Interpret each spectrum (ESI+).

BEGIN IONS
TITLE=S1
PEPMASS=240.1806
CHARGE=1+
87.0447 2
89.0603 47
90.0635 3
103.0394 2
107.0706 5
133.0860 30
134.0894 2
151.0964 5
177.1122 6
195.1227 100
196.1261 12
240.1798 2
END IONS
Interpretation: Likely 3,6,9,12-Tetraoxatetradecan-1-ol, CCOCCOCCOCCOCCO (C10H22O5, [M+NH4]+). Retention 0.6 min.
Ranked candidates for C10H22O5 [M+NH4]+: 0.73 3,6,9,12-Tetraoxatetradecan-1-ol, CCOCCOCCOCCOCCO; 0.27 other
Peak formulas, by exact mass: 89.0603 C4H9O2+; 107.0706 C4H11O3+; 151.0964 C6H15O4+ (C4H11NO lost); 177.1122 C8H17O4+ (C2H9NO lost); 195.1227 C8H19O5+ (C2H7N lost); 240.1798 precursor

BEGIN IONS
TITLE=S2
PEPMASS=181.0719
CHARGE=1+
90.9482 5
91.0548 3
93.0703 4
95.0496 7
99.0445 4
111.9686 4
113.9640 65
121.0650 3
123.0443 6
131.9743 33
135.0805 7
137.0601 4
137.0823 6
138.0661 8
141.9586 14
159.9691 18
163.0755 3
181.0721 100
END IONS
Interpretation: Tentative composition C7H9N4O2+. Some main peaks are unassigned, so the spectrum may be mixed. Retention 0.6 min.

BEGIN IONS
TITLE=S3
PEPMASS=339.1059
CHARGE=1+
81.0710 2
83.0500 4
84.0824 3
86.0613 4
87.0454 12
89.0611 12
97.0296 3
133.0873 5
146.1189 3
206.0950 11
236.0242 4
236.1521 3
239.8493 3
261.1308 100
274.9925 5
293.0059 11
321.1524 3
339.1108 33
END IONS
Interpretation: Tentative composition C14H20NaO8+. A better scan would help confirm this. Some main peaks are unassigned, so the spectrum may be mixed. Retention 0.7 min.

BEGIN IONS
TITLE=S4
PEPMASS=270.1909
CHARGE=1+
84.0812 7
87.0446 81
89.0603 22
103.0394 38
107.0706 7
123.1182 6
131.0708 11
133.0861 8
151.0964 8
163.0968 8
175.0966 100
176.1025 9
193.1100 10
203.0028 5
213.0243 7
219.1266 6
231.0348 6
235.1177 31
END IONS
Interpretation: Ion C11H28NO6+, likely [M+NH4]+ of C11H24O6; structure open. A better scan would help confirm this. Retention 0.7 min.
Peak formulas, by exact mass: 87.0446 C4H7O2+; 89.0603 C4H9O2+; 103.0394 C4H7O3+; 107.0706 C4H11O3+; 131.0708 C6H11O3+; 151.0964 C6H15O4+; 175.0966 C8H15O4+ (C3H13NO2 lost)

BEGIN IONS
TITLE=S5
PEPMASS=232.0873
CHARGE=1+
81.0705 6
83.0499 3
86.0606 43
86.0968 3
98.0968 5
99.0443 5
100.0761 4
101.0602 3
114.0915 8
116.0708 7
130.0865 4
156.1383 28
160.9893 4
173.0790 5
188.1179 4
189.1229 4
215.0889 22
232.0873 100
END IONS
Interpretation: Fragments with one fitting formula: 83.0499 C5H7O+, 81.0705 C6H9+. Formula: undetermined. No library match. Retention 0.7 min.

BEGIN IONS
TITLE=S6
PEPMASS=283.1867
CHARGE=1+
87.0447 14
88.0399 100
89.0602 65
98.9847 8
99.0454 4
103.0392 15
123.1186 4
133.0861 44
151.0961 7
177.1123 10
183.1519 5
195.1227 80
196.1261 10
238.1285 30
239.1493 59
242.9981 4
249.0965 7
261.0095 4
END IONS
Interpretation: Mass differences fit C2H7N to 238.1285. Fragments with one fitting formula: 103.0392 C4H7O3+, 89.0602 C4H9O2+, 87.0447 C4H7O2+. Ranked ion formulas (unconfirmed): C11H27N2O6+, score 0.19. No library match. Retention 0.7 min.

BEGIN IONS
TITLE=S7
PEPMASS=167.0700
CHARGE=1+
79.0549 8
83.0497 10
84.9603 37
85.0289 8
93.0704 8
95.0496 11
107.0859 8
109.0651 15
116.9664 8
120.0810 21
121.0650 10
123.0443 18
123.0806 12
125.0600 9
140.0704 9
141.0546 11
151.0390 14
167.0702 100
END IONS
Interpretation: Mass differences fit C2H2O to 125.0600, CO2 to 123.0806, CH2O2 to 121.0650, C2H2O3 to 93.0704. Fragments with one fitting formula: 141.0546 C7H9O3+, 125.0600 C7H9O2+, 123.0806 C8H11O+, 123.0443 C7H7O2+, 121.0650 C8H9O+, 109.0651 C7H9O+, 107.0859 C8H11+, 95.0496 C6H7O+, 93.0704 C7H9+, 85.0289 C4H5O2+, 83.0497 C5H7O+, 79.0549 C6H7+. Formula: undetermined. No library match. Retention 0.7 min.

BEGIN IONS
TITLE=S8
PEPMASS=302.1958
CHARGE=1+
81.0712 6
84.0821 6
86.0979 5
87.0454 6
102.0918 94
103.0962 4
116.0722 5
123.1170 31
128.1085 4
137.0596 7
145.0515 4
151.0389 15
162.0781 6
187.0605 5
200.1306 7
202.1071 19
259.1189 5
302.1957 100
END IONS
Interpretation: Tentative composition C15H28NO5+. Retention 0.7 min.
Ranked candidates for C15H27NO5 [M+H]+: 0.41 CC1(C)CC(O)CC(C)(C)N1CCOC(=O)CCC(=O)O; 0.08 CC1(C)CC(OC(=O)CCC(=O)O)CC(C)(C)N1CCO; 0.51 other
Peak formulas, by exact mass: 102.0918 C5H12NO+; 123.1170 C9H15+; 137.0596 C8H9O2+; 151.0389 C8H7O3+; 187.0605 C8H11O5+; 202.1071 C9H16NO4+; 302.1957 precursor

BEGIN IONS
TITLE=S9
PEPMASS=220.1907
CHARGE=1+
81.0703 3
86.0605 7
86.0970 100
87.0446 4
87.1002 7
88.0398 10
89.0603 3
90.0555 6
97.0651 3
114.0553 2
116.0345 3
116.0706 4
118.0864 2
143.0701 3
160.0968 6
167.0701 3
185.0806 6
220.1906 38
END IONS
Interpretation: Ion C11H26NO3+, likely [M+H]+ of C11H25NO3; structure open. Retention 0.7 min.
Peak formulas, by exact mass: 86.0605 C4H8NO+; 86.0970 C5H12N+; 87.0446 C4H7O2+; 88.0398 C3H6NO2+; 90.0555 C3H8NO2+; 220.1906 precursor

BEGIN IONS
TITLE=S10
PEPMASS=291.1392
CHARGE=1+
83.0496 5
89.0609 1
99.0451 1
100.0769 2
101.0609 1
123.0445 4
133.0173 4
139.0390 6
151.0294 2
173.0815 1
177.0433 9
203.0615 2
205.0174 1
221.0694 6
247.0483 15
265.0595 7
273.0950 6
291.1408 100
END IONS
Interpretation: Fragments with one fitting formula: 83.0496 C5H7O+. Formula: undetermined. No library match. Retention 0.7 min.

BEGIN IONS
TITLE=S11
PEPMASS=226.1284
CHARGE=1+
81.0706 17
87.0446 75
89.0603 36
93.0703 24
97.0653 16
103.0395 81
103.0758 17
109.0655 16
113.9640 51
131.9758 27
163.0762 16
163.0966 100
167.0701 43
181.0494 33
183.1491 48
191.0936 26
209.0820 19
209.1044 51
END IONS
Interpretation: Ion C8H20NO6+, likely [M+NH4]+ of C8H16O6; structure open. Retention 0.7 min.

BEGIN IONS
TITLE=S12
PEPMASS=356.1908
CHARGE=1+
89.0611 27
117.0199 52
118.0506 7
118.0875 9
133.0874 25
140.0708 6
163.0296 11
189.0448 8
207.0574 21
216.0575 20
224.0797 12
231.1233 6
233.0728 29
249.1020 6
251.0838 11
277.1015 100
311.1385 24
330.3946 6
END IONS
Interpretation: Tentative composition C14H30NO9+. A better scan would help confirm this. Some main peaks are unassigned, so the spectrum may be mixed. Retention 0.7 min.

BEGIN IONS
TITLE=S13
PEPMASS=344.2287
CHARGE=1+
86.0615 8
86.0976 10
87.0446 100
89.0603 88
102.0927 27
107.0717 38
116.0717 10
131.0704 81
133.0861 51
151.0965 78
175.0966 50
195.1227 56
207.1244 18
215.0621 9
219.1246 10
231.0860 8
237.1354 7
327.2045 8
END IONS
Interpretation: [M+NH4]+ of C14H30O8; a weak lead is heptaethylene glycol, OCCOCCOCCOCCOCCOCCOCCO or something close to it. Class: Organooxygen compounds. Retention 0.7 min.
Ranked candidates for C14H30O8 [M+NH4]+: 0.44 heptaethylene glycol, OCCOCCOCCOCCOCCOCCOCCO; 0.56 other
Peak formulas, by exact mass: 87.0446 C4H7O2+; 89.0603 C4H9O2+; 131.0704 C6H11O3+; 151.0965 C6H15O4+; 175.0966 C8H15O4+; 195.1227 C8H19O5+

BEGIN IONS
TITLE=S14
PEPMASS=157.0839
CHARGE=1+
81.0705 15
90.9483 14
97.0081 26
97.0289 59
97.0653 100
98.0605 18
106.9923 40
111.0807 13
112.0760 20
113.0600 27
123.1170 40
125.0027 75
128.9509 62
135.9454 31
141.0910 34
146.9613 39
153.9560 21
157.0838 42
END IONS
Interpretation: Tentative composition C6H14NaO3+. The call may need more than this one scan. Some main peaks are unassigned, so the spectrum may be mixed. Retention 0.7 min.

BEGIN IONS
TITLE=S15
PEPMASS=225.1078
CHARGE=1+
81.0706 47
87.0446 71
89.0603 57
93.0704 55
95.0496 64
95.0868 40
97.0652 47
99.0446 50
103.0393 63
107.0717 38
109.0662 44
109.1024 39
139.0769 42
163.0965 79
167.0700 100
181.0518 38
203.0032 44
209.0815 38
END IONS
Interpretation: Fragments with one fitting formula: 103.0393 C4H7O3+, 97.0652 C6H9O+, 95.0496 C6H7O+, 93.0704 C7H9+, 89.0603 C4H9O2+, 87.0446 C4H7O2+, 81.0706 C6H9+. Formula: undetermined. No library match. Retention 0.7 min.

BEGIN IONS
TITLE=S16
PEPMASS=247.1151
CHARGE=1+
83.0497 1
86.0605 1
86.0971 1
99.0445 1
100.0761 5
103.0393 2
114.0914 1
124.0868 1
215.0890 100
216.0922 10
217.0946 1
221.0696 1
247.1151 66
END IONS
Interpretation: Tentative composition C9H20NaO6+. Retention 0.7 min.
Peak formulas, by exact mass: 215.0890 C8H16NaO5+ (CH4O lost); 247.1151 precursor

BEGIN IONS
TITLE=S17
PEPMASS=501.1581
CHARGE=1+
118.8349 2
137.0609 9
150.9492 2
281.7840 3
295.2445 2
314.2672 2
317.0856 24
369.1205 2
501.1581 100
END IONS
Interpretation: Ion C20H30NaO13+, likely [M+Na]+ of C20H30O13; structure open. A better scan would help confirm this. Retention 0.8 min.
Peak formulas, by exact mass: 137.0609 C8H9O2+; 317.0856 C11H18NaO9+; 501.1581 precursor

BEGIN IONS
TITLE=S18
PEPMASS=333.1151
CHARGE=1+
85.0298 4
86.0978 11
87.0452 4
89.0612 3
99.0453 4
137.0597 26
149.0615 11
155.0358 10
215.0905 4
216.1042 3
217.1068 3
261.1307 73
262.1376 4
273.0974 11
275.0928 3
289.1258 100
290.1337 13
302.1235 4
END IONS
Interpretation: Mass differences fit CO2 to 289.1258. Formula: undetermined. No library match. Retention 0.8 min.

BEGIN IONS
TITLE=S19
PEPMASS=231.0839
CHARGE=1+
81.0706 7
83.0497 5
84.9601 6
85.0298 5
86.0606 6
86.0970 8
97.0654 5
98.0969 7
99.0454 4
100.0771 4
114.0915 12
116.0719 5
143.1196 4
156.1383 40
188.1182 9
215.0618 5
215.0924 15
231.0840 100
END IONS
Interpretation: Fragments with one fitting formula: 86.0606 C4H8NO+, 81.0706 C6H9+. Formula: undetermined. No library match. Retention 0.8 min.

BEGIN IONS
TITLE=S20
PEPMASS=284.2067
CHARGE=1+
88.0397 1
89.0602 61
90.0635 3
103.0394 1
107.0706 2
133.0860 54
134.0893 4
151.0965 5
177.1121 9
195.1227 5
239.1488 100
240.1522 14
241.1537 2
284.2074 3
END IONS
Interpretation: Tentatively 3,6,9,12,15-Pentaoxaheptadecan-1-ol, CCOCCOCCOCCOCCOCCO (C12H26O6, [M+NH4]+). Class: Organooxygen compounds. Retention 0.8 min.
Ranked candidates for C12H26O6 [M+NH4]+: 0.55 3,6,9,12,15-Pentaoxaheptadecan-1-ol, CCOCCOCCOCCOCCOCCO; 0.45 other
Peak formulas, by exact mass: 89.0602 C4H9O2+; 151.0965 C6H15O4+; 195.1227 C8H19O5+ (C4H11NO lost); 239.1488 C10H23O6+ (C2H7N lost); 284.2074 precursor

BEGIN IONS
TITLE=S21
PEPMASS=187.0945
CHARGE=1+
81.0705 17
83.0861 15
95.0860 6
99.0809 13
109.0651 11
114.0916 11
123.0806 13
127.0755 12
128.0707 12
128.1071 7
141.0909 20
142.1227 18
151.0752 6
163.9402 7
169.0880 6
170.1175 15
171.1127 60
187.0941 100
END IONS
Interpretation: Fragments with one fitting formula: 128.0707 C6H10NO2+, 114.0916 C6H12NO+. Formula: undetermined. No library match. Retention 0.8 min.

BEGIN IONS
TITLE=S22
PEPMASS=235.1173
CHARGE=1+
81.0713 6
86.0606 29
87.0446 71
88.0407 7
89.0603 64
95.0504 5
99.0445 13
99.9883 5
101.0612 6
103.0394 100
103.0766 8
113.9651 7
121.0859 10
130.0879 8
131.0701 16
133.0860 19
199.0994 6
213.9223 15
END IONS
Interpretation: Tentative composition C10H19O6+. Retention 0.8 min.
Peak formulas, by exact mass: 87.0446 C4H7O2+; 89.0603 C4H9O2+; 99.0445 C5H7O2+; 103.0394 C4H7O3+; 121.0859 C5H13O3+; 131.0701 C6H11O3+

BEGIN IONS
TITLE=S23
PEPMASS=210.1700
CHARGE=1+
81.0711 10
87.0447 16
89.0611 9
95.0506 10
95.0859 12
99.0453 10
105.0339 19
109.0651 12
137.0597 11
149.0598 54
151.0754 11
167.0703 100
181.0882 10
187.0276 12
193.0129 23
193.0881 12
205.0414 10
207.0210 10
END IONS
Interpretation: Formula: undetermined. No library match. Retention 0.8 min.

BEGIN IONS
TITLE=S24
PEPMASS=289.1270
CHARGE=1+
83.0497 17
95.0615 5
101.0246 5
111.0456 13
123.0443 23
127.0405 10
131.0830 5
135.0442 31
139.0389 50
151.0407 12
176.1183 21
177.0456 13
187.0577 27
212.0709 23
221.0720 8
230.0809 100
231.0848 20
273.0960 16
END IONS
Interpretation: Fragments with one fitting formula: 139.0389 C7H7O3+, 123.0443 C7H7O2+, 83.0497 C5H7O+. Formula: undetermined. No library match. Retention 0.8 min.

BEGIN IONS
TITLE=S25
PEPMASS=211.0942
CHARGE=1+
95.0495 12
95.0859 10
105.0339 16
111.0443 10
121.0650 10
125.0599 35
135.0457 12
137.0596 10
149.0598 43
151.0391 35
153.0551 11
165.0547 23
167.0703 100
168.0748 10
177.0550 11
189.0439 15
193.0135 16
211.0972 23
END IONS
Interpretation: Tentative composition C9H16NaO4+. A better scan would help confirm this. Retention 0.9 min.

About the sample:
Listed for the study as a whole: Homo sapiens, environmental samples
MS platform: Orbitrap (Q-Exactive)
Preparation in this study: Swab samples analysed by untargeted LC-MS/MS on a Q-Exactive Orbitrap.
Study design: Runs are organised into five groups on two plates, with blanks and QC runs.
Material: swab
